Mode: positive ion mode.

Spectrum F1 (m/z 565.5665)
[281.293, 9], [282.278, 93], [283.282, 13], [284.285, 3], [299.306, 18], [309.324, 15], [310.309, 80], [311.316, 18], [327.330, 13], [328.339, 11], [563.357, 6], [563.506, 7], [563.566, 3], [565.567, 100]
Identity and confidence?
Tentatively N-[2-(hexadecanoylamino)ethyl]octadecanamide, CCCCCCCCCCCCCCCCCC(=O)NCCNC(=O)CCCCCCCCCCCCCCC or a related isomer (C36H72N2O2, [M+H]+). Elutes at 759 s.
Peaks: 565.567 = C36H73N2O2+ (precursor); 310.309 = C20H40NO+; 309.324 = C20H41N2+; 299.306 = C18H39N2O+; 282.278 = C18H36NO+; 281.293 = C18H37N2+
Chance of each structure for C36H72N2O2 [M+H]+: 0.42 N-[2-(hexadecanoylamino)ethyl]octadecanamide, CCCCCCCCCCCCCCCCCC(=O)NCCNC(=O)CCCCCCCCCCCCCCC; 0.58 other

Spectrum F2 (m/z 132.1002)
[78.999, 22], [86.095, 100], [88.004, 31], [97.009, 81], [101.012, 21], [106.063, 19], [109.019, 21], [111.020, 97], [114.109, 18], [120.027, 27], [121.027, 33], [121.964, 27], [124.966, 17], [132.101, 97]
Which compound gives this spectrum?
C6H14NO2+; most likely C6H13NO2 as [M+H]+. No structure assigned. Some main peaks are unassigned, so the spectrum may be mixed. Elutes at 770 s.

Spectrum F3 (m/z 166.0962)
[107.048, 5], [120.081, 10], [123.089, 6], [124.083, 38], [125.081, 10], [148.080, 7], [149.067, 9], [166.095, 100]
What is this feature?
Tentative composition C8H12N3O+. A better scan would help confirm this. Elutes at 771 s.

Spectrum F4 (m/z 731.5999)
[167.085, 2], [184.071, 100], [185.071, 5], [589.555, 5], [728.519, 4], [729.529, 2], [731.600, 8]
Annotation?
The ion is C41H84N2O6P+. Class: Sphingolipids. A better scan would help confirm this. Elutes at 772 s.
Peaks: 731.600 = C41H84N2O6P+ (precursor); 184.071 = C5H15NO4P+

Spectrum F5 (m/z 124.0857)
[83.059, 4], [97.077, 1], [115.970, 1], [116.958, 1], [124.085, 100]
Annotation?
Tentative composition C6H10N3+. Elutes at 789 s.
Peaks: 124.085 = C6H10N3+ (precursor); 83.059 = C4H7N2+

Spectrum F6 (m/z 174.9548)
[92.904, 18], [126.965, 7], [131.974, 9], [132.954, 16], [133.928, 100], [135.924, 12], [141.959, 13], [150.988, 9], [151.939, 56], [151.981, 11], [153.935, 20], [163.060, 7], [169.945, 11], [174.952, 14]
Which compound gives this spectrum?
Reads as inorganic or metal-containing ion. A better scan would help confirm this. Elutes at 801 s.

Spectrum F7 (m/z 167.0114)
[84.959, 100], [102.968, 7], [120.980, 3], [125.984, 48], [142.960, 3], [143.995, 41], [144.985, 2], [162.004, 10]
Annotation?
Reads as inorganic or metal-containing ion. Elutes at 803 s.

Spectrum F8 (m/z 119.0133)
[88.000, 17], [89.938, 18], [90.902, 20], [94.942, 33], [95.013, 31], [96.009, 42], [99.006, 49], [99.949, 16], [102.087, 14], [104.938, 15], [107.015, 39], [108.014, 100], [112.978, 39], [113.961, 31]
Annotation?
Precursor loses HF to 99.006. Elutes at 825 s.

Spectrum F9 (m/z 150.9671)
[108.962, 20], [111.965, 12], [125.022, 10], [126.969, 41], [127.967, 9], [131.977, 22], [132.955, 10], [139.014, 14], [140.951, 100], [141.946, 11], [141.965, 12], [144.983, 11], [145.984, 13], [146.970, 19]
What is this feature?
Reads as inorganic or metal-containing ion. A better scan would help confirm this. Elutes at 839 s.

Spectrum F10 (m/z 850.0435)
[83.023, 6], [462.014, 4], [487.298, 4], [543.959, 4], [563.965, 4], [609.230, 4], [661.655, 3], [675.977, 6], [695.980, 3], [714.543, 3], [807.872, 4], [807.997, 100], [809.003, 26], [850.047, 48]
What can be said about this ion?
Precursor loses C3H6 to 807.997. Elutes at 858 s.

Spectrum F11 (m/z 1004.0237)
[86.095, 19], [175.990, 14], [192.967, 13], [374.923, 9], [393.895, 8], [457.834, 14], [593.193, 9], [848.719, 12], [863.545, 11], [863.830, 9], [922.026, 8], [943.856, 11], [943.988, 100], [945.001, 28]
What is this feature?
Unassigned. Elutes at 881 s.

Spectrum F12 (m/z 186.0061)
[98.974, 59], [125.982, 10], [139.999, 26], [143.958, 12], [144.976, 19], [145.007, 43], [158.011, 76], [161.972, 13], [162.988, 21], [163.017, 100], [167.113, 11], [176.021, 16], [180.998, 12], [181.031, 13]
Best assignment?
Precursor loses CO to 158.011, C3H6 to 143.958. Elutes at 891 s.

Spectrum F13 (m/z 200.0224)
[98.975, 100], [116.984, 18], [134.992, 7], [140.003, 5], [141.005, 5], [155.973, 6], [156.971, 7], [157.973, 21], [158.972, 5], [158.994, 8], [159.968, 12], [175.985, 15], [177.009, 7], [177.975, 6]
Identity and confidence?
Reads as inorganic or metal-containing ion. Elutes at 897 s.

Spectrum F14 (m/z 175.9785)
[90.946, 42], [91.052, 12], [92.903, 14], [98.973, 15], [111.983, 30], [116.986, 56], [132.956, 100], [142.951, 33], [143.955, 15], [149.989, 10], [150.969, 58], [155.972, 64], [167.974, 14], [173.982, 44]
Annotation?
Precursor loses HF to 155.972. Elutes at 898 s.

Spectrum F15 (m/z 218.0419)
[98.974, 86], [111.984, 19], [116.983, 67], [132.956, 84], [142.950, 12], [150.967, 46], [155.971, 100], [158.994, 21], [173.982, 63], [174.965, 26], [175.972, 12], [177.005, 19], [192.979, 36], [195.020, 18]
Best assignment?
Reads as inorganic or metal-containing ion. Elutes at 898 s.

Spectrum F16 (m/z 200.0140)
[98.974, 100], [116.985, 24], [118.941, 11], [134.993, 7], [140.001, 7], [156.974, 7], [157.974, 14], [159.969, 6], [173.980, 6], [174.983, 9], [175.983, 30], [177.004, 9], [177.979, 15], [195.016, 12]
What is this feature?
Reads as inorganic or metal-containing ion. Elutes at 898 s.

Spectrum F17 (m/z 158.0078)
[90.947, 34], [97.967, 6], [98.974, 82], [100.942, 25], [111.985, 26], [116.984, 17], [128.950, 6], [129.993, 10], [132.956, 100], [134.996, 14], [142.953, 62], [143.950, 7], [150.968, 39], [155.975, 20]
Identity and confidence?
Reads as inorganic or metal-containing ion. Elutes at 899 s.

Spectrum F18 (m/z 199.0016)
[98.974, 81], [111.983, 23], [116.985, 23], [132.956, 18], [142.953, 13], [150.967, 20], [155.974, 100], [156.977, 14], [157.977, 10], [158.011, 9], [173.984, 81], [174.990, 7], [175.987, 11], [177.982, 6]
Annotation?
Reads as inorganic or metal-containing ion. Elutes at 899 s.

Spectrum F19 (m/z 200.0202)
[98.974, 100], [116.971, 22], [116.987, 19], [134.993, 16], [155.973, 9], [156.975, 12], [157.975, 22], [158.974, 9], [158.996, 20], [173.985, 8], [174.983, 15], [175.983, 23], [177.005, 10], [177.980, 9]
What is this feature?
Reads as inorganic or metal-containing ion. Elutes at 900 s.

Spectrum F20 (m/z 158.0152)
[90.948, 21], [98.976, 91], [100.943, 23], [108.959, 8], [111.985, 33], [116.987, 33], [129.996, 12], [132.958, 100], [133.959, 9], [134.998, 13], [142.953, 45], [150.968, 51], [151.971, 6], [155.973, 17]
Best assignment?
Reads as inorganic or metal-containing ion. Elutes at 901 s.

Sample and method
Organism or sample type: Mus musculus
Acquired on: Bruker impact HD (Q-TOF)
This injection: time: embryonic day 15.5
Data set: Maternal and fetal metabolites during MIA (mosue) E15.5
